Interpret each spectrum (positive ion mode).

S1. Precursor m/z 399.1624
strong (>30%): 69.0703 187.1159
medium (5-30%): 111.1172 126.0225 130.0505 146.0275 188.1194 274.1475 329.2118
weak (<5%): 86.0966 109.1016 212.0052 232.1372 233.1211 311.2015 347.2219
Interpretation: By mass alone: 130.0505 C5H8NO3+, 111.1172 C8H15+, 69.0703 C5H9+. No confident formula. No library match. Observed at 2.8 min.

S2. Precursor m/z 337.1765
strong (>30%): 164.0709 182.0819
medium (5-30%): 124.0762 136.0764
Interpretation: Ion formula probably C17H25N2O5+. This ion alone may not settle the call. Confidence 0.82. Observed at 2.8 min.
Peak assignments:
- 124.0762: C7H10NO+
- 136.0764: C8H10NO+
- 164.0709: C9H10NO2+
- 182.0819: C9H12NO3+

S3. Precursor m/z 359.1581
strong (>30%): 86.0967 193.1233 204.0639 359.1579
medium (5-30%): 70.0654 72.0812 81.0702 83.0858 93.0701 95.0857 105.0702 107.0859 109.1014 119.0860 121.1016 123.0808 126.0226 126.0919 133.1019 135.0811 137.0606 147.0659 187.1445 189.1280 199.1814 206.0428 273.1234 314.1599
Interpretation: C17H24N2NaO5+; most likely C17H24N2O5 as [M+Na]+. No structure assigned. A better scan would help confirm this. Confidence 0.73. Observed at 2.8 min.
Peak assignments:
- 70.0654: C4H8N+
- 72.0812: C4H10N+
- 81.0702: C6H9+
- 83.0858: C6H11+
- 86.0967: C5H12N+
- 93.0701: C7H9+
- 95.0857: C7H11+
- 105.0702: C8H9+
- 107.0859: C8H11+
- 109.1014: C8H13+
- 119.0860: C9H11+
- 121.1016: C9H13+
- 123.0808: C8H11O+
- 126.0919: C7H12NO+
- 133.1019: C10H13+
- 135.0811: C9H11O+
- 137.0606: C8H9O2+
- 147.0659: C6H11O4+
- 187.1445: C9H19N2O2+
- 189.1280: C13H17O+
- 193.1233: C12H17O2+
- 204.0639: C9H11NNaO3+
- 206.0428: C8H9NNaO4+
- 273.1234: C15H17N2O3+ (loss of C2H7NaO2)
- 314.1599: C16H23N2NaO3+•
- 359.1579: precursor

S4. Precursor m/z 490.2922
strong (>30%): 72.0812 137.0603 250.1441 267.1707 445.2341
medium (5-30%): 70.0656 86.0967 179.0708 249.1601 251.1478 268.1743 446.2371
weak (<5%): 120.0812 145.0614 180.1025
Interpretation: Ion formula probably C26H40N3O6+. Confidence 0.55. Observed at 2.8 min.
Peak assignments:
- 70.0656: C4H8N+
- 72.0812: C4H10N+
- 86.0967: C5H12N+
- 120.0812: C8H10N+
- 137.0603: C8H9O2+
- 179.0708: C10H11O3+
- 249.1601: C14H21N2O2+
- 250.1441: C14H20NO3+
- 267.1707: C14H23N2O3+
- 445.2341: C24H33N2O6+ (loss of C2H7N)

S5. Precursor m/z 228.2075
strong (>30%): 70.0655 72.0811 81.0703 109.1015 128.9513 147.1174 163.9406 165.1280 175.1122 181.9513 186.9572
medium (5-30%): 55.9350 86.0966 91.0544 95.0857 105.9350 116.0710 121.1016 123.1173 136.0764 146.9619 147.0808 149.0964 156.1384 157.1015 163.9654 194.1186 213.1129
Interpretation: Ion formula probably C12H26N3O+. This spectrum alone may not be enough to confirm it. Some main peaks are unassigned, so the spectrum may be mixed. Observed at 2.9 min.

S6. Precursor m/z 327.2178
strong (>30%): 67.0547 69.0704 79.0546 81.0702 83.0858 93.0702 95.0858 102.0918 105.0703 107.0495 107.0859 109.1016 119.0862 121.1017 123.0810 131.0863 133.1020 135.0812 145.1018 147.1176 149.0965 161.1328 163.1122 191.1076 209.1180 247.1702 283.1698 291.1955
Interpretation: By mass alone: 163.1122 C11H15O+, 161.1328 C12H17+, 149.0965 C10H13O+, 147.1176 C11H15+, 135.0812 C9H11O+, 133.1020 C10H13+, 123.0810 C8H11O+, 121.1017 C9H13+, 119.0862 C9H11+, 109.1016 C8H13+, 107.0859 C8H11+, 107.0495 C7H7O+, 105.0703 C8H9+, 102.0918 C5H12NO+, 95.0858 C7H11+, 93.0702 C7H9+, 83.0858 C6H11+, 81.0702 C6H9+, 79.0546 C6H7+, 69.0704 C5H9+, 67.0547 C5H7+. No confident formula. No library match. Observed at 3.0 min.

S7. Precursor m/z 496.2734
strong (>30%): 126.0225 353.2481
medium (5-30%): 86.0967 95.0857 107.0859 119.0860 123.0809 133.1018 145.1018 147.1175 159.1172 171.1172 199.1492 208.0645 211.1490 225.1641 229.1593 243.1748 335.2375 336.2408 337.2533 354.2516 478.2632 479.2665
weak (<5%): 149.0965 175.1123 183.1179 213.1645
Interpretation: Likely CC(CCC(=O)NCCS(=O)(=O)O)C1CCC2C3C(O)CC4CC(=O)CCC4(C)C3CC(O)C12C or a close isomer (C26H43NO7S, [M+H-H2O]+). Class: Steroids and steroid derivatives. Confidence 0.83. Observed at 2.8 min.
Structure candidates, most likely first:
- 19% CC(CCC(=O)NCCS(=O)(=O)O)C1CCC2C3C(O)CC4CC(=O)CCC4(C)C3CC(O)C12C as [M+H-H2O]+
- 11% CC(CCC(=O)NCCS(=O)(=O)O)C1CCC2C3CCC4CC(=O)CCC4(C)C3=CC(O)C12C as [M+H]+ (in silico)
- 70% none of these
Peak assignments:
- 86.0967: C5H12N+
- 95.0857: C7H11+
- 107.0859: C8H11+
- 119.0860: C9H11+
- 123.0809: C8H11O+
- 126.0225: C2H8NO3S+
- 133.1018: C10H13+
- 145.1018: C11H13+
- 147.1175: C11H15+
- 149.0965: C10H13O+
- 159.1172: C12H15+
- 171.1172: C13H15+
- 175.1123: C12H15O+
- 183.1179: C14H15+
- 199.1492: C15H19+
- 208.0645: C7H14NO4S+
- 211.1490: C16H19+
- 213.1645: C16H21+
- 225.1641: C17H21+
- 229.1593: C16H21O+
- 243.1748: C17H23O+
- 335.2375: C24H31O+
- 337.2533: C24H33O+
- 353.2481: C24H33O2+
- 478.2632: C26H40NO5S+ (loss of H2O)

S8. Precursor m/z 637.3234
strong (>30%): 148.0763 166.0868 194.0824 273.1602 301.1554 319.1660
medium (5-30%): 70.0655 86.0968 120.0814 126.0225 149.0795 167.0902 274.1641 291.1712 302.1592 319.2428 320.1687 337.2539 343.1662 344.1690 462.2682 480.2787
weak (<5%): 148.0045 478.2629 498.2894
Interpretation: Ion formula probably C34H45N4O8+. Confidence 0.51. Observed at 2.9 min.
Peak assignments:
- 70.0655: C4H8N+
- 86.0968: C5H12N+
- 120.0814: C8H10N+
- 148.0763: C9H10NO+
- 166.0868: C9H12NO2+
- 194.0824: C10H12NO3+
- 273.1602: C16H21N2O2+
- 291.1712: C16H23N2O3+
- 301.1554: C17H21N2O3+
- 319.1660: C17H23N2O4+
- 319.2428: C24H31+
- 337.2539: C24H33O+
- 343.1662: C19H23N2O4+

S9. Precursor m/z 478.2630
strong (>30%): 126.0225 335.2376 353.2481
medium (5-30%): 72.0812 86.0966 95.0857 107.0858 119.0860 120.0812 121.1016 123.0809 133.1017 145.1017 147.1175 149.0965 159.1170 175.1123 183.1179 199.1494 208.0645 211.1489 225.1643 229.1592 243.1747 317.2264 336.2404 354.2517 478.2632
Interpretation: C26H40NO5S+; most likely C26H43NO7S as [M+H-2H2O]+. No structure assigned. Class: Steroids and steroid derivatives. Confidence 0.72. Observed at 2.8 min.
Structure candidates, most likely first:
- 7% CC(CCC(=O)NCCS(=O)(=O)O)C1CCC2C3C=CC4CC(=O)CCC4(C)C3CC(O)C12C as [M+H-H2O]+ (in silico)
- 4% CC(CCC(=O)NCCS(=O)(=O)O)C1CCC2=C3CCC4CC(=O)CCC4(C)C3C=CC21C as [M+H]+ (in silico)
- 89% none of these
Peak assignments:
- 72.0812: C4H10N+
- 86.0966: C5H12N+
- 95.0857: C7H11+
- 107.0858: C8H11+
- 119.0860: C9H11+
- 120.0812: C8H10N+
- 121.1016: C9H13+
- 123.0809: C8H11O+
- 126.0225: C2H8NO3S+
- 133.1017: C10H13+
- 145.1017: C11H13+
- 147.1175: C11H15+
- 149.0965: C10H13O+
- 159.1170: C12H15+
- 175.1123: C12H15O+
- 183.1179: C14H15+
- 199.1494: C15H19+
- 208.0645: C7H14NO4S+
- 211.1489: C16H19+
- 225.1643: C17H21+
- 229.1592: C16H21O+
- 243.1747: C17H23O+
- 317.2264: C24H29+
- 335.2376: C24H31O+
- 353.2481: C24H33O2+
- 478.2632: precursor

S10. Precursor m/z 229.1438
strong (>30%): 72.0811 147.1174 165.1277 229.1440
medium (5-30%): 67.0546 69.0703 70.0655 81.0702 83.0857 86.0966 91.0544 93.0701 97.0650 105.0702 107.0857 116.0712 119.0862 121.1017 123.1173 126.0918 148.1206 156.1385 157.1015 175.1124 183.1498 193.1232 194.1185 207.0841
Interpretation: Precursor loses 2 H2O to 193.1232, 3 H2O to 175.1124, CH2O2 + H2O to 165.1277, C6H10O4 to 83.0857. By mass alone: 165.1277 C11H17O+, 156.1385 C9H18NO+, 123.1173 C9H15+, 121.1017 C9H13+, 107.0857 C8H11+, 97.0650 C6H9O+, 93.0701 C7H9+, 86.0966 C5H12N+, 83.0857 C6H11+, 81.0702 C6H9+, 72.0811 C4H10N+, 70.0655 C4H8N+, 69.0703 C5H9+, 67.0546 C5H7+. No confident formula. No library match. Observed at 2.8 min.

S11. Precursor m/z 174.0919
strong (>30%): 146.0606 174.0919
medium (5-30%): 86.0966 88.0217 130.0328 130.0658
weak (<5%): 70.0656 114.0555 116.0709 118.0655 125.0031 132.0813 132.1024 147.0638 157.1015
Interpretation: Ion formula probably C11H12NO+. This spectrum alone may not be enough to confirm it. Confidence 0.82. Observed at 2.8 min.
Peak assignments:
- 130.0658: C9H8N+ (loss of C2H4O)
- 146.0606: C9H8NO+ (loss of C2H4)
- 174.0919: precursor

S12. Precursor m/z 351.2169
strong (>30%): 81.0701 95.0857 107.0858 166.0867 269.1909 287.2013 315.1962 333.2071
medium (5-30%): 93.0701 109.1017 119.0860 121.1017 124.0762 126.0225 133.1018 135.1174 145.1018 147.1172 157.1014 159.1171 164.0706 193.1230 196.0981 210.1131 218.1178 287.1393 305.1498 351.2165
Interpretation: Composition C20H31O5+; not identified further. Confidence 1.00. Observed at 2.9 min.
Peak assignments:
- 81.0701: C6H9+
- 93.0701: C7H9+
- 95.0857: C7H11+
- 107.0858: C8H11+
- 109.1017: C8H13+
- 119.0860: C9H11+
- 121.1017: C9H13+
- 133.1018: C10H13+
- 135.1174: C10H15+
- 145.1018: C11H13+
- 147.1172: C11H15+
- 157.1014: C12H13+
- 159.1171: C12H15+
- 193.1230: C12H17O2+
- 269.1909: C19H25O+ (loss of CH6O4)
- 287.2013: C19H27O2+ (loss of CH2O2 + H2O)
- 315.1962: C20H27O3+ (loss of 2 H2O)
- 333.2071: C20H29O4+ (loss of H2O)
- 351.2165: precursor

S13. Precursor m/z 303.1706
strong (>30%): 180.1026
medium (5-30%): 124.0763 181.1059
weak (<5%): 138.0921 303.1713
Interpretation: Ion formula probably C17H23N2O3+. Confidence 0.53. Observed at 2.9 min.
Peak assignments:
- 124.0763: C7H10NO+
- 138.0921: C8H12NO+
- 180.1026: C10H14NO2+
- 303.1713: precursor

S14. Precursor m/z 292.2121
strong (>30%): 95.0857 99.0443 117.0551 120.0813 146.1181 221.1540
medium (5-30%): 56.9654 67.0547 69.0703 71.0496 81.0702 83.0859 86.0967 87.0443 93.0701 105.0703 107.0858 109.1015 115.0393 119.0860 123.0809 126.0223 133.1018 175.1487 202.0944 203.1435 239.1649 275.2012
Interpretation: Composition C14H30NO5+; not identified further. A better scan would help confirm this. Confidence 0.93. Observed at 2.8 min.
Peak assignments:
- 67.0547: C5H7+
- 69.0703: C5H9+
- 71.0496: C4H7O+
- 81.0702: C6H9+
- 83.0859: C6H11+
- 87.0443: C4H7O2+
- 93.0701: C7H9+
- 95.0857: C7H11+
- 99.0443: C5H7O2+
- 105.0703: C8H9+
- 107.0858: C8H11+
- 109.1015: C8H13+
- 115.0393: C5H7O3+
- 117.0551: C5H9O3+
- 119.0860: C9H11+
- 123.0809: C8H11O+
- 133.1018: C10H13+
- 175.1487: C13H19+
- 203.1435: C14H19O+ (loss of H11NO4)
- 221.1540: C14H21O2+ (loss of H9NO3)
- 239.1649: C14H23O3+ (loss of 2 H2O + NH3)

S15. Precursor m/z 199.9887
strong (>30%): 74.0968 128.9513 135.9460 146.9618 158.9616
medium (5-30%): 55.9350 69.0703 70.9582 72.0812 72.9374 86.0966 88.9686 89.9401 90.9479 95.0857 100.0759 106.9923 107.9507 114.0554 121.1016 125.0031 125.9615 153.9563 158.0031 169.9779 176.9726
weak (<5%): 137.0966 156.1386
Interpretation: Likely inorganic or metal-containing ion. Confidence 0.80. Observed at 2.9 min.

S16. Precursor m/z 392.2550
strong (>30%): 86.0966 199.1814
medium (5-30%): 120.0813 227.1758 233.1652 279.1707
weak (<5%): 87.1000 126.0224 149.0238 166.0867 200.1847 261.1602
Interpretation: Tentatively Leu-Ile-Phe, CCC(C)C(NC(=O)C(N)CC(C)C)C(=O)NC(Cc1ccccc1)C(=O)O or a related isomer (C21H33N3O4, [M+H]+). Class: Polypeptides. Confidence 0.52. Observed at 2.8 min.
Structure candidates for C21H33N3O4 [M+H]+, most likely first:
- 14% Leu-Leu-Phe, CC(C)CC(N)C(=O)NC(CC(C)C)C(=O)NC(Cc1ccccc1)C(=O)O
- 5% Ile-Leu-Phe, CCC(C)C(N)C(=O)NC(CC(C)C)C(=O)NC(Cc1ccccc1)C(=O)O
- 4% Ile-Ile-Phe, CCC(C)C(N)C(=O)NC(C(=O)NC(Cc1ccccc1)C(=O)O)C(C)CC
- 3% Leu-Ile-Phe, CCC(C)C(NC(=O)C(N)CC(C)C)C(=O)NC(Cc1ccccc1)C(=O)O
- 74% none of these
Peak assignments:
- 86.0966: C5H12N+
- 120.0813: C8H10N+
- 166.0867: C9H12NO2+
- 199.1814: C11H23N2O+
- 227.1758: C12H23N2O2+
- 233.1652: C14H21N2O+
- 279.1707: C15H23N2O3+

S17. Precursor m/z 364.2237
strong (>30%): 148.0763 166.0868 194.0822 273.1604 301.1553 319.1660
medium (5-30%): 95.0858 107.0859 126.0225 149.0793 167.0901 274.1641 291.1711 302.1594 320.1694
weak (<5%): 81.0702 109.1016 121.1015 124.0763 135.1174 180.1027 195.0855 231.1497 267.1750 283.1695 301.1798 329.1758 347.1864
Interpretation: Ion formula probably C19H30N3O4+. A better scan would help confirm this. Confidence 0.82. Observed at 2.9 min.
Peak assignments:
- 81.0702: C6H9+
- 95.0858: C7H11+
- 107.0859: C8H11+
- 109.1016: C8H13+
- 124.0763: C7H10NO+
- 148.0763: C9H10NO+
- 166.0868: C9H12NO2+
- 180.1027: C10H14NO2+
- 194.0822: C10H12NO3+
- 273.1604: C16H21N2O2+ (loss of C3H9NO2)
- 291.1711: C16H23N2O3+ (loss of C3H7NO)
- 301.1553: C17H21N2O3+ (loss of C2H9NO)
- 319.1660: C17H23N2O4+ (loss of C2H7N)

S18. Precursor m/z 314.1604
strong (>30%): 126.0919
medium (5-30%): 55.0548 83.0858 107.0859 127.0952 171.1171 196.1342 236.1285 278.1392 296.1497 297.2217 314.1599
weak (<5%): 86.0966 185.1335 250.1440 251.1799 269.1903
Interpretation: Composition C15H24NO6+; not identified further. A better scan would help confirm this. Confidence 0.93. Observed at 2.8 min.
Peak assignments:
- 55.0548: C4H7+
- 83.0858: C6H11+
- 107.0859: C8H11+
- 126.0919: C7H12NO+
- 171.1171: C13H15+
- 196.1342: C11H18NO2+
- 236.1285: C13H18NO3+ (loss of C2H6O3)
- 250.1440: C14H20NO3+ (loss of CH2O2 + H2O)
- 278.1392: C15H20NO4+ (loss of 2 H2O)
- 296.1497: C15H22NO5+ (loss of H2O)
- 314.1599: precursor

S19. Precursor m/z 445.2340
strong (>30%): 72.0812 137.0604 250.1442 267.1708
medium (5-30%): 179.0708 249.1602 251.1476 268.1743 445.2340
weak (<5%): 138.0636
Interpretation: [M+H]+ of C24H32N2O6; best candidate, uncertain: JBIR-94, COc1cc(CCC(=O)NCCCCNC(=O)CCc2ccc(O)c(OC)c2)ccc1O. Class: Phenols. Confidence 0.70. Observed at 2.8 min.
Structure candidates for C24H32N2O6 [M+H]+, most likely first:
- 70% JBIR-94, COc1cc(CCC(=O)NCCCCNC(=O)CCc2ccc(O)c(OC)c2)ccc1O
- 30% none of these
Peak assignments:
- 72.0812: C4H10N+
- 137.0604: C8H9O2+
- 179.0708: C10H11O3+
- 249.1602: C14H21N2O2+
- 250.1442: C14H20NO3+
- 267.1708: C14H23N2O3+
- 445.2340: precursor

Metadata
Source: Mus musculus
Instrument: Q-Exactive
Material: feces
Dataset: assorted dataset
